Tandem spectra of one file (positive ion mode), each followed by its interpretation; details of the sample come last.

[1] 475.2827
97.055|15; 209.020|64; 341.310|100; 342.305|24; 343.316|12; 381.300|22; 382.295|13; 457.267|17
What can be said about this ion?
Composition C22H45NaO7P+; not identified further. Likely class: Glycerophospholipids. RT = 399 s.
Peak assignments: 381.300: C21H42NaO4+ | 457.267: C22H43NaO6P+

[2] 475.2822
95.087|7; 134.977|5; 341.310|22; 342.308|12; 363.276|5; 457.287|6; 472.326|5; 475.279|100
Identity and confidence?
Tentative composition C22H45NaO7P+. RT = 401 s

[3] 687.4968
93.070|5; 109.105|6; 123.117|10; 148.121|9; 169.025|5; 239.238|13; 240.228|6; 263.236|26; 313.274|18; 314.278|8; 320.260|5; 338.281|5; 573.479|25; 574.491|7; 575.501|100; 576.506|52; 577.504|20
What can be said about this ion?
Tentatively CCCCCC=CCC=CCCCCCCCC(=O)OC(COC(=O)CCCCCCCCCCCCCCC)COP(=O)(O)OC or a related isomer (C38H71O8P, [M+H]+). RT = 426 s.
Ranked candidates for C38H71O8P [M+H]+: CCCCCC=CCC=CCCCCCCCC(=O)OC(COC(=O)CCCCCCCCCCCCCCC)COP(=O)(O)OC: 0.60 | CCCCCC=CCC=CCCCCCCCC(=O)OCC(COP(=O)(O)OC)OC(=O)CCCCCCCCCCCCCCC (in silico): 0.04 | none of these: 0.36
Peak assignments: 93.070: C7H9+ | 123.117: C9H15+ | 169.025: C4H10O5P+ | 239.238: C16H31O+ | 263.236: C18H31O+ | 313.274: C19H37O3+

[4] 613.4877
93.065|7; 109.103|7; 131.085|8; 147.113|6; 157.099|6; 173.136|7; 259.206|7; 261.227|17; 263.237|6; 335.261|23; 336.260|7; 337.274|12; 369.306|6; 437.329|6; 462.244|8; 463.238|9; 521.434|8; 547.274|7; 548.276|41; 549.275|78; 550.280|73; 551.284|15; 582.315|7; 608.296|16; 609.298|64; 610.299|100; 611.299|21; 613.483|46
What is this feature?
Composition C39H65O5+; not identified further. This scan alone may not settle the call. Some main peaks are unassigned, so the spectrum may be mixed. RT = 468 s

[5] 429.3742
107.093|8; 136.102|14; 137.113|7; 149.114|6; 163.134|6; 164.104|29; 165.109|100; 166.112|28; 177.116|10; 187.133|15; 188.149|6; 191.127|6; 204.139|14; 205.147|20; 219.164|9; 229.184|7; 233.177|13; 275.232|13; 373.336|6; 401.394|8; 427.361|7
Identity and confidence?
Tentative composition C29H49O2+. This scan alone may not settle the call. Some main peaks are unassigned, so the spectrum may be mixed. RT = 538 s

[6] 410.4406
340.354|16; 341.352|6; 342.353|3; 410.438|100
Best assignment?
Likely formula C27H55NO ([M+H]+, ion C27H56NO+). This scan alone may not settle the call. RT = 559 s.
Ranked candidates for C27H55NO [M+H]+: N-[(2R)-2-methylbutyl]docosanamide, CCCCCCCCCCCCCCCCCCCCCC(=O)NCC(C)CC: 0.11 | N-pentyldocosanamide, CCCCCCCCCCCCCCCCCCCCCC(=O)NCCCCC: 0.06 | CCCCCCCCCCCCCCCCCCCCCC(=O)NCCC(C)C (in silico): 0.03 | none of these: 0.80
Peak assignments: 340.354: C22H46NO+ | 410.438: C27H56NO+ (precursor)

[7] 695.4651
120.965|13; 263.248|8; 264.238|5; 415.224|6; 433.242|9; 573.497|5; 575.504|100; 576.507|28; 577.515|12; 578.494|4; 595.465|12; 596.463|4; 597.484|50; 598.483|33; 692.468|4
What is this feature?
Likely formula C37H69O8P ([M+Na]+, ion C37H69NaO8P+). RT = 656 s.
Peak assignments: 575.504: C35H68NaO4+ | 597.484: C37H66NaO4+

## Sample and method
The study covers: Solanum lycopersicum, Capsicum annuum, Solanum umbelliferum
Acquired on: micrOTOF-Q II
Study design: Untargeted LC-MS/MS metabolomics of dissected aerial tissues of nightshade plants (tomato, pepper, bluewitch nightshade) to map metabolite distribution across plant parts for 3D ion maps. Tissue types such as leaf, stem, flower and fruit are compared.
Sample: material: yellow leaf; extract: ethyl acetate:methanol:water 2:2:1
Project: 3D Nightshades MTQ
